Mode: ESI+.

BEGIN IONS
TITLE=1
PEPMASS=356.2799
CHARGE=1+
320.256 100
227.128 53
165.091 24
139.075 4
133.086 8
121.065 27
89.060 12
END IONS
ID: Composition C20H38NO4+; not identified further. Confidence 0.97. RT = 627 s.
Annotated peaks: 121.065 = C8H9O+; 165.091 = C10H13O2+; 227.128 = C12H19O4+

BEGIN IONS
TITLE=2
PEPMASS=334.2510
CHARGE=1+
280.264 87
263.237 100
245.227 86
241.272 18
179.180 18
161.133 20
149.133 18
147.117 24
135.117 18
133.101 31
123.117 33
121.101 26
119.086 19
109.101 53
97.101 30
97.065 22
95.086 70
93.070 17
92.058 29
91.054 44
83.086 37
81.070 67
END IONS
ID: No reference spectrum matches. No formula scored well. Small ions: 161.133 C12H17+, 149.133 C11H17+, 147.117 C11H15+, 135.117 C10H15+, 133.101 C10H13+, 123.117 C9H15+, 121.101 C9H13+, 119.086 C9H11+, 109.101 C8H13+, 97.101 C7H13+, 97.065 C6H9O+, 95.086 C7H11+, 93.070 C7H9+, 91.054 C7H7+, 83.086 C6H11+, 81.070 C6H9+. RT = 629 s

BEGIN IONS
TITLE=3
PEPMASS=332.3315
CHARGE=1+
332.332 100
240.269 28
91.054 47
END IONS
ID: [M]+ of C23H42N: Benzyl-dimethyl-tetradecylammonium, CCCCCCCCCCCCCC[N+](C)(C)Cc1ccccc1, or an isomer much like it. Class: Benzene and substituted derivatives. Confidence 0.97. RT = 629 s.
Ranked candidates for C23H42N [M]+: Benzyl-dimethyl-tetradecylammonium, CCCCCCCCCCCCCC[N+](C)(C)Cc1ccccc1 0.97; none of these 0.03
Annotated peaks: 91.054 = C7H7+; 240.269 = C16H34N+ loss of C7H8; 332.332 = C23H42N+ precursor

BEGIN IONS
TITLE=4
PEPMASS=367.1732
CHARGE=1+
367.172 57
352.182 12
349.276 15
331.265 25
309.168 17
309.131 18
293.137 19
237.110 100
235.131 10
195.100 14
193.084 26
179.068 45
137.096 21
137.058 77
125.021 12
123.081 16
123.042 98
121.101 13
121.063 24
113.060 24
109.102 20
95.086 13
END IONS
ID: Tentative composition C17H28NaO7+. Confidence 0.76. RT = 631 s.
Annotated peaks: 95.086 = C7H11+; 109.102 = C8H13+; 113.060 = C6H9O2+; 121.063 = C6H10NaO+; 121.101 = C9H13+; 123.042 = C5H8NaO2+; 125.021 = C4H6NaO3+; 137.058 = C6H10NaO2+; 137.096 = C9H13O+; 179.068 = C8H12NaO3+; 193.084 = C9H14NaO3+; 195.100 = C9H16NaO3+; 235.131 = C12H20NaO3+; 237.110 = C11H18NaO4+; 293.137 = C14H22NaO5+ loss of C3H6O2; 309.131 = C14H22NaO6+ loss of C3H6O; 309.168 = C15H26NaO5+ loss of C2H2O2; 367.172 = C17H28NaO7+ precursor

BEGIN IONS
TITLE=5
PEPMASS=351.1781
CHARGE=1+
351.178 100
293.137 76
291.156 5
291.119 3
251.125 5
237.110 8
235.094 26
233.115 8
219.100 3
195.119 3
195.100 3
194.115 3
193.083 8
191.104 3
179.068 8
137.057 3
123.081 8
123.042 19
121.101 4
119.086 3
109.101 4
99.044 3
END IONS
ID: Ion C17H28NaO6+, likely [M+Na]+ of C17H28O6; structure open. Confidence 0.85. RT = 632 s.
Annotated peaks: 99.044 = C5H7O2+; 109.101 = C8H13+; 121.101 = C9H13+; 123.042 = C5H8NaO2+; 137.057 = C6H10NaO2+; 179.068 = C8H12NaO3+; 193.083 = C9H14NaO3+; 219.100 = C11H16NaO3+; 233.115 = C12H18NaO3+; 235.094 = C11H16NaO4+; 237.110 = C11H18NaO4+; 251.125 = C12H20NaO4+; 291.156 = C15H24NaO4+ loss of C2H4O2; 293.137 = C14H22NaO5+ loss of C3H6O; 351.178 = C17H28NaO6+ precursor

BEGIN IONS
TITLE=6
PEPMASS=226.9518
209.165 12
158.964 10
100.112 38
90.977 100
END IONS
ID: Reads as salt cluster ion (C3H3O6Na4+). This scan alone may not settle the call. Confidence 0.95. RT = 632 s

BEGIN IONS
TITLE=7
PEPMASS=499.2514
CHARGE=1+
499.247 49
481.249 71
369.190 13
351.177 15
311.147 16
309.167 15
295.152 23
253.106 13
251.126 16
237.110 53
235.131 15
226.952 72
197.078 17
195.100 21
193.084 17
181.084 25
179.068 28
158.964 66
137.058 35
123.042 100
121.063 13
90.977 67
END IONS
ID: Tentative composition C23H40NaO10+. Confidence 0.75. RT = 633 s.
Annotated peaks: 121.063 = C6H10NaO+; 123.042 = C5H8NaO2+; 137.058 = C6H10NaO2+; 179.068 = C8H12NaO3+; 181.084 = C8H14NaO3+; 193.084 = C9H14NaO3+; 195.100 = C9H16NaO3+; 197.078 = C8H14NaO4+; 235.131 = C12H20NaO3+; 237.110 = C11H18NaO4+; 251.126 = C12H20NaO4+; 253.106 = C11H18NaO5+; 295.152 = C14H24NaO5+; 309.167 = C15H26NaO5+; 311.147 = C14H24NaO6+; 351.177 = C17H28NaO6+; 369.190 = C19H29O7+; 499.247 = C23H40NaO10+ precursor

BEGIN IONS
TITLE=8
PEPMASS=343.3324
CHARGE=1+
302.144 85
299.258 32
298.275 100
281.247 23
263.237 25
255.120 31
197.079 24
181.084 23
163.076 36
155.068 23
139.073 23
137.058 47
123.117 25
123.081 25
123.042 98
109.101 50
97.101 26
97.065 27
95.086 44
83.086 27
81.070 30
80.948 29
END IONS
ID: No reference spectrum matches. No formula scored well. Mass differences fit C2H7N to 298.275. Small ions: 123.117 C9H15+, 109.101 C8H13+, 97.101 C7H13+, 97.065 C6H9O+, 95.086 C7H11+, 83.086 C6H11+, 81.070 C6H9+. RT = 633 s

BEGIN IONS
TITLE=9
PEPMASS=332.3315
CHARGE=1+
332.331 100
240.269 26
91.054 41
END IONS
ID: [M]+ of C23H42N: Benzyl-dimethyl-tetradecylammonium, CCCCCCCCCCCCCC[N+](C)(C)Cc1ccccc1, or an isomer much like it. Class: Benzene and substituted derivatives. Confidence 0.97. RT = 635 s.
Ranked candidates for C23H42N [M]+: Benzyl-dimethyl-tetradecylammonium, CCCCCCCCCCCCCC[N+](C)(C)Cc1ccccc1 0.97; none of these 0.03
Annotated peaks: 91.054 = C7H7+; 240.269 = C16H34N+ loss of C7H8; 332.331 = C23H42N+ precursor

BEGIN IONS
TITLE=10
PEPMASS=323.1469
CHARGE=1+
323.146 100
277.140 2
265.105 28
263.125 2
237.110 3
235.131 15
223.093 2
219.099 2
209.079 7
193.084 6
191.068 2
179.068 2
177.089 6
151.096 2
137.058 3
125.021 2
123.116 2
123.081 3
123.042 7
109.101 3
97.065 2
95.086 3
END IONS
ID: Ion C15H24NaO6+, likely [M+Na]+ of C15H24O6; structure open. Confidence 0.87. RT = 635 s.
Annotated peaks: 95.086 = C7H11+; 97.065 = C6H9O+; 109.101 = C8H13+; 123.042 = C5H8NaO2+; 123.116 = C9H15+; 125.021 = C4H6NaO3+; 137.058 = C6H10NaO2+; 151.096 = C6H15O4+; 177.089 = C9H14NaO2+; 179.068 = C8H12NaO3+; 191.068 = C9H12NaO3+; 193.084 = C9H14NaO3+; 209.079 = C9H14NaO4+; 219.099 = C11H16NaO3+; 223.093 = C10H16NaO4+; 235.131 = C12H20NaO3+ loss of C3H4O3; 237.110 = C11H18NaO4+ loss of C4H6O2; 265.105 = C12H18NaO5+ loss of C3H6O; 277.140 = C14H22NaO4+ loss of CH2O2; 323.146 = C15H24NaO6+ precursor

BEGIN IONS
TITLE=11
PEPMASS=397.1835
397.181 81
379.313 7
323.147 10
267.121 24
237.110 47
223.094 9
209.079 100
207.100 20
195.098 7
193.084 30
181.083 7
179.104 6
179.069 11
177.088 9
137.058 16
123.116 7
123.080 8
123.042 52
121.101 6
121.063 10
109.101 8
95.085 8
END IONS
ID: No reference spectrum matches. Candidate ion formulas, none certain: C18H30NaO8+ 0.31. Small ions: 109.101 C8H13+, 95.085 C7H11+. RT = 637 s

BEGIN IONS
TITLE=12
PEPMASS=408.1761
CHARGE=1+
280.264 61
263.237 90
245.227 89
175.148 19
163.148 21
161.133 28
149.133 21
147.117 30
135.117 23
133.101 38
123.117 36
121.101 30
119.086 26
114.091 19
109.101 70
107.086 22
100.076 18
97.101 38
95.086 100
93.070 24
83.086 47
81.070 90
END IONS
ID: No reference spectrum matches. Candidate ion formulas, none certain: C22H31ClNO2S+ 0.24. Small ions: 163.148 C12H19+, 161.133 C12H17+, 149.133 C11H17+, 147.117 C11H15+, 135.117 C10H15+, 133.101 C10H13+, 123.117 C9H15+, 121.101 C9H13+, 119.086 C9H11+, 114.091 C6H12NO+, 109.101 C8H13+, 107.086 C8H11+, 100.076 C5H10NO+, 97.101 C7H13+, 95.086 C7H11+, 93.070 C7H9+, 83.086 C6H11+, 81.070 C6H9+. RT = 638 s

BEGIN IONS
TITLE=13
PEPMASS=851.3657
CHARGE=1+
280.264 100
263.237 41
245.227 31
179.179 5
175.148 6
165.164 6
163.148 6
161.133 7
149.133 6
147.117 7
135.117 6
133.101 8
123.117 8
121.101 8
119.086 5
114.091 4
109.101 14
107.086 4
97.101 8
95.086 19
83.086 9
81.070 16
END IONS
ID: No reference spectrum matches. No formula scored well. Small ions: 165.164 C12H21+, 163.148 C12H19+, 161.133 C12H17+, 149.133 C11H17+, 147.117 C11H15+, 135.117 C10H15+, 133.101 C10H13+, 123.117 C9H15+, 121.101 C9H13+, 109.101 C8H13+, 97.101 C7H13+, 95.086 C7H11+, 83.086 C6H11+, 81.070 C6H9+. RT = 638 s

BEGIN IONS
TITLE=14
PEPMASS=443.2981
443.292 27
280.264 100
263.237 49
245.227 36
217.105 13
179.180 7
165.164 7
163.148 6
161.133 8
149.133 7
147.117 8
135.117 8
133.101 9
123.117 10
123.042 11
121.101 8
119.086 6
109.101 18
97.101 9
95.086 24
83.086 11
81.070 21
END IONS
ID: Composition C22H44NaO7+; not identified further. Another ion of the same compound would help confirm this. Some main peaks are unassigned, so the spectrum may be mixed. RT = 639 s

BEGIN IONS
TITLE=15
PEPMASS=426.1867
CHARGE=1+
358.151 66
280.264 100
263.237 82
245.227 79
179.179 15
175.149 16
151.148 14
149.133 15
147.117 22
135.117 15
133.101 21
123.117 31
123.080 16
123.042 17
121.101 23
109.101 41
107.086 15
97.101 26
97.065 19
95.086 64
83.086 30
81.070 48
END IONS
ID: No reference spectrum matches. No formula scored well. Small ions: 151.148 C11H19+, 149.133 C11H17+, 147.117 C11H15+, 135.117 C10H15+, 133.101 C10H13+, 123.117 C9H15+, 121.101 C9H13+, 109.101 C8H13+, 107.086 C8H11+, 97.101 C7H13+, 97.065 C6H9O+, 95.086 C7H11+, 83.086 C6H11+, 81.070 C6H9+. RT = 641 s

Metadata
Source given for the study: environmental samples
MS platform: Q Exactive
This injection: extract: PPL solid-phase extraction, methanol eluate; setting: dark incubation experiment; material: seawater dissolved organic matter extract
Title: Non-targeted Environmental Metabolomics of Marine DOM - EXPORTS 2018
